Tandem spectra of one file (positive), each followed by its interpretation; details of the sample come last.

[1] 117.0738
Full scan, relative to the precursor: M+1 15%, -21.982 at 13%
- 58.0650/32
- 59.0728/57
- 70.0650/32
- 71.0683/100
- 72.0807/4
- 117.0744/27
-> Composition C5H10NO2+; not identified further. Class: Carboxylic acids and derivatives. What was isolated is the M+1 isotope of that ion. Estimated probability 0.98. It comes off at 5.6 min. Energy setting: 50.

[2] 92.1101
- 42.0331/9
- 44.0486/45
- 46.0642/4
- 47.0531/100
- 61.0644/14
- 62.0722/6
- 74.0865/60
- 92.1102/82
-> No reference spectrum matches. Formula: undetermined. Mass differences fit C2H7N to 47.0531. It comes off at 5.6 min. Energy setting: 50.

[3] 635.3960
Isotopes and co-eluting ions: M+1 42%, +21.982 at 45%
- 70.0649/100 [C4H8N+]
- 72.0807/22 [C4H10N+]
- 86.0966/38 [C5H12N+]
- 136.0749/10 [C8H10NO+]
- 159.1124/21 [C7H15N2O2+]
- 183.1491/37 [C10H19N2O+]
- 184.1533/12
-> Ion formula probably C28H55N6O10+. Another ion of the same compound would help confirm this. Estimated probability 0.66. It comes off at 5.6 min. Energy setting: 50.

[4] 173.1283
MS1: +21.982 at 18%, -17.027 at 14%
- 44.0494/22 [C2H6N+ (C6H11NO2 lost)]
- 48.9606/9
- 55.0542/41 [C4H7+ (C4H10N2O2 lost)]
- 56.0494/91 [C3H6N+ (C5H11NO2 lost)]
- 56.0865/9
- 58.0652/42 [C3H8N+ (C5H9NO2 lost)]
- 60.0444/12 [C2H6NO+ (C6H11NO lost)]
- 69.0699/12 [C5H9+ (C3H8N2O2 lost)]
- 70.0651/38 [C4H8N+ (C4H9NO2 lost)]
- 71.0729/12
- 72.0441/10 [C3H6NO+ (C5H11NO lost)]
- 72.0764/9
- 72.0806/60 [C4H10N+ (C4H7NO2 lost)]
- 73.0396/23 [C2H5N2O+ (C6H12O lost)]
- 74.0601/19 [C3H8NO+ (C5H9NO lost)]
- 77.9125/9
- 84.0445/38 [C4H6NO+ (C4H11NO lost)]
- 84.0809/13 [C5H10N+ (C3H7NO2 lost)]
- 86.0965/35 [C5H12N+ (C3H5NO2 lost)]
- 87.0554/21 [C3H7N2O+ (C5H10O lost)]
- 96.0811/14 [C6H10N+ (C2H7NO2 lost)]
- 101.0710/34 [C4H9N2O+ (C4H8O lost)]
- 108.0806/18 [C7H10N+ (CH7NO2 lost)]
- 110.0961/56 [C7H12N+ (CH5NO2 lost)]
- 112.1122/12 [C7H14N+ (CH3NO2 lost)]
- 128.1068/100 [C7H14NO+ (CH3NO lost)]
-> C8H17N2O2+; most likely C8H16N2O2 as [M+H]+. No structure assigned. Estimated probability 0.84. It comes off at 5.6 min. Energy setting: 50.

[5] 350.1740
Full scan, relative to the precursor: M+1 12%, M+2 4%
- 55.0542/9 [C4H7+]
- 56.0494/20 [C3H6N+]
- 58.0652/7 [C3H8N+]
- 61.0105/3
- 72.0807/82 [C4H10N+]
- 73.0398/4 [C2H5N2O+]
- 74.0599/47 [C3H8NO+]
- 84.0444/11 [C4H6NO+]
- 101.0709/29 [C4H9N2O+]
- 104.0529/6 [C4H10NS+]
- 110.0964/10 [C7H12N+]
- 112.1124/5 [C7H14N+]
- 128.1069/28 [C7H14NO+]
- 129.1025/6 [C6H13N2O+]
- 133.0322/4
- 150.0579/9 [C5H12NO2S+]
- 173.1284/100 [C8H17N2O2+ (C6H11NO3S lost)]
- 201.1230/5 [C9H17N2O3+ (C5H11NO2S lost)]
-> [M+H]+ of C14H27N3O5S; a weak lead is Thr-Val-Met, CSCCC(NC(=O)C(NC(=O)C(N)C(C)O)C(C)C)C(=O)O or something close to it. Estimated probability 0.68. It comes off at 5.6 min. Energy setting: 50.
Chance of each structure for C14H27N3O5S [M+H]+: Thr-Val-Met, CSCCC(NC(=O)C(NC(=O)C(N)C(C)O)C(C)C)C(=O)O (68%); Val-Thr-Met, CSCCC(NC(=O)C(NC(=O)C(N)C(C)C)C(C)O)C(=O)O (5%); none of these (27%)

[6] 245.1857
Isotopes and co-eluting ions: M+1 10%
- 69.0697/7 [C5H9+ (C7H16N2O3 lost)]
- 70.0651/4
- 86.0963/100 [C5H12N+ (C7H13NO3 lost)]
-> [M+H]+ of C12H24N2O3; a weak lead is H-Leu-Ile-OH, CCC(C)C(NC(=O)C(N)CC(C)C)C(=O)O or something close to it. Class: Carboxylic acids and derivatives. Estimated probability 0.57. It comes off at 5.6 min. Energy setting: 50.

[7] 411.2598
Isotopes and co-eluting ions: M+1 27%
- 70.0651/100 [C4H8N+]
- 72.0808/21 [C4H10N+]
- 79.0642/8
- 94.9687/8
- 96.0809/13 [C6H10N+]
- 116.0707/11 [C5H10NO2+]
- 213.1229/42 [C10H17N2O3+ (C10H18N2O2 lost)]
- 263.1181/9
- 354.7932/7
-> [M+H]+ of C20H34N4O5; a weak lead is CC(C)C(N)C(=O)NC(C(=O)N1CCCC1C(=O)N1CCCC1C(=O)O)C(C)C or something close to it. Class: Polypeptides. Estimated probability 0.53. It comes off at 5.6 min. Energy setting: 50.
Chance of each structure for C20H34N4O5 [M+H]+: CC(C)C(N)C(=O)NC(C(=O)N1CCCC1C(=O)N1CCCC1C(=O)O)C(C)C (48%); none of these (52%)

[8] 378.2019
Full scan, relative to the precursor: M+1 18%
- 70.0650/100 [C4H8N+]
- 72.0807/27 [C4H10N+]
- 75.8722/4
- 84.0807/13 [C5H10N+]
- 89.9150/4
- 91.0541/10 [C7H7+]
- 112.8717/4
- 116.0705/30 [C5H10NO2+]
- 119.0492/10 [C8H7O+]
- 136.0756/89 [C8H10NO+]
- 152.1444/5
- 235.1448/15 [C13H19N2O2+ (C6H9NO3 lost)]
- 279.1359/6
-> [M+H]+ of C19H27N3O5; a weak lead is Val-Tyr-Pro, CC(C)C(N)C(=O)NC(Cc1ccc(O)cc1)C(=O)N1CCCC1C(=O)O or something close to it. Class: Carboxylic acids and derivatives. Estimated probability 0.50. It comes off at 5.6 min. Energy setting: 50.
Chance of each structure for C19H27N3O5 [M+H]+: Val-Tyr-Pro, CC(C)C(N)C(=O)NC(Cc1ccc(O)cc1)C(=O)N1CCCC1C(=O)O (50%); Tyr-Val-Pro, CC(C)C(NC(=O)C(N)Cc1ccc(O)cc1)C(=O)N1CCCC1C(=O)O (5%); none of these (45%)

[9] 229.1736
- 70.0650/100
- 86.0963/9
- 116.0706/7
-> Ion formula probably C11H22N3O2+. What was isolated is the M+1 isotope of that ion. Estimated probability 0.55. The spectrum may be mixed. It comes off at 5.6 min. Energy setting: 50.

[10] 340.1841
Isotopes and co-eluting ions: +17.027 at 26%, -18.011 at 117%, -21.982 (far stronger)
- 57.9182/23
- 92.0546/22
- 102.0364/18
- 128.0322/24 [C3H7NNaO3+]
- 227.0999/71 [C8H16N2NaO4+ (C6H11NO lost)]
- 241.1165/25 [C9H18N2NaO4+ (C5H9NO lost)]
- 340.1849/100 [precursor]
-> Ion formula probably C14H27N3NaO5+. Estimated probability 0.83. It comes off at 5.6 min. Energy setting: 50.
Chance of each structure for C14H27N3O5 [M+Na]+: Leu-Val-Ser, CC(C)CC(N)C(=O)NC(C(=O)NC(CO)C(=O)O)C(C)C (6%); Val-Ile-Ser, CCC(C)C(NC(=O)C(N)C(C)C)C(=O)NC(CO)C(=O)O (4%); none of these (90%)

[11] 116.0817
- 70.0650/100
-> C4H10N3O+; most likely C4H9N3O as [M+H]+. No structure assigned. The spectrum may be mixed. It comes off at 5.6 min. Energy setting: 50.

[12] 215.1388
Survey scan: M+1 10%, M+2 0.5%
- 70.0650/100 [C4H8N+ (C6H11NO3 lost)]
- 72.0807/8 [C4H10N+ (C6H9NO3 lost)]
- 116.0705/7 [C5H10NO2+ (C5H9NO lost)]
- 215.1391/4 [precursor]
-> [M+H]+ of C10H18N2O3; probably H-Pro-Val-OH, CC(C)C(NC(=O)C1CCCN1)C(=O)O or a near isomer. Class: Carboxylic acids and derivatives. Estimated probability 0.78. It comes off at 5.6 min. Energy setting: 50.
Chance of each structure for C10H18N2O3 [M+H]+: H-Pro-Val-OH, CC(C)C(NC(=O)C1CCCN1)C(=O)O (78%); none of these (22%)

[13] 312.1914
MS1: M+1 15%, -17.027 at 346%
- 70.0650/100 [C4H8N+]
- 72.0807/5 [C4H10N+]
- 116.0705/12 [C5H10NO2+ (C10H16N2O2 lost)]
- 169.1335/26 [C9H17N2O+ (C6H9NO3 lost)]
- 197.1285/4
-> [M+H]+ of C15H25N3O4; a weak lead is Pro-Val-Pro, CC(C)C(NC(=O)C1CCCN1)C(=O)N1CCCC1C(=O)O or something close to it. Class: Carboxylic acids and derivatives. Estimated probability 0.64. It comes off at 5.6 min. Energy setting: 50.
Chance of each structure for C15H25N3O4 [M+H]+: Pro-Val-Pro, CC(C)C(NC(=O)C1CCCN1)C(=O)N1CCCC1C(=O)O (64%); Val-pro-pro, CC(C)C(N)C(=O)N1CCCC1C(=O)N1CCCC1C(=O)O (6%); none of these (30%)

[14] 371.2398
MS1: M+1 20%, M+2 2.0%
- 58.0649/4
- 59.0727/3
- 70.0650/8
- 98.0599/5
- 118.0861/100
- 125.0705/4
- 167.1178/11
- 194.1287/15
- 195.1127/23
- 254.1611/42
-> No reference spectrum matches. Ranked ion formulas (unconfirmed): C16H31N6O4+ (98% of fragment height). If right, neutral C16H30N6O4, [M+H]+. Under C16H31N6O4+: peaks explained: 254.1611 C11H20N5O2+, 195.1127 C10H15N2O2+, 194.1287 C10H16N3O+, 167.1178 C9H15N2O+, 118.0861 C5H12NO2+, 98.0599 C5H8NO+, 70.0650 C4H8N+. It comes off at 5.6 min. Energy setting: 50.

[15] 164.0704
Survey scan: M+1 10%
- 77.9136/1
- 93.9042/1
- 110.0601/1 [C6H8NO+ (C3H2O lost)]
- 118.0650/1 [C8H8N+ (CH2O2 lost)]
- 120.0807/2 [C8H10N+ (CO2 lost)]
- 136.0393/2 [C7H6NO2+ (C2H4 lost)]
- 136.0753/2 [C8H10NO+ (CO lost)]
- 154.0499/4
- 164.0705/100 [precursor]
-> Composition C9H10NO2+; not identified further. Class: Pyridines and derivatives. Estimated probability 1.00. It comes off at 5.6 min. Energy setting: 50.
Chance of each structure for C9H9NO2 [M+H]+: 2-cyclopropylpyridine-4-carboxylic acid, O=C(O)c1ccnc(C2CC2)c1 (19%); none of these (81%)

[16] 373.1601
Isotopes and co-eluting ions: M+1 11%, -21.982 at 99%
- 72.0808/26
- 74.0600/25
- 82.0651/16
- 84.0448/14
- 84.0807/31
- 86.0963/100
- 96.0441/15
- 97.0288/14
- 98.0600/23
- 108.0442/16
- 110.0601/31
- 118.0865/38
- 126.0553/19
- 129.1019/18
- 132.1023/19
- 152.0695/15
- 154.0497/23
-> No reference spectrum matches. Formula: undetermined. Low-mass fragments fit 154.0497 C7H8NO3+, 129.1019 C6H13N2O+, 118.0865 C5H12NO2+, 110.0601 C6H8NO+, 108.0442 C6H6NO+, 98.0600 C5H8NO+, 97.0288 C5H5O2+, 96.0441 C5H6NO+, 86.0963 C5H12N+, 84.0807 C5H10N+, 84.0448 C4H6NO+, 82.0651 C5H8N+, 74.0600 C3H8NO+, 72.0808 C4H10N+. It comes off at 5.6 min. Energy setting: 50.

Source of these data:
Instrument: Thermo Orbitrap Exploris 240
Run type: pooled QC
Run details: material: Bacterial cells
Project: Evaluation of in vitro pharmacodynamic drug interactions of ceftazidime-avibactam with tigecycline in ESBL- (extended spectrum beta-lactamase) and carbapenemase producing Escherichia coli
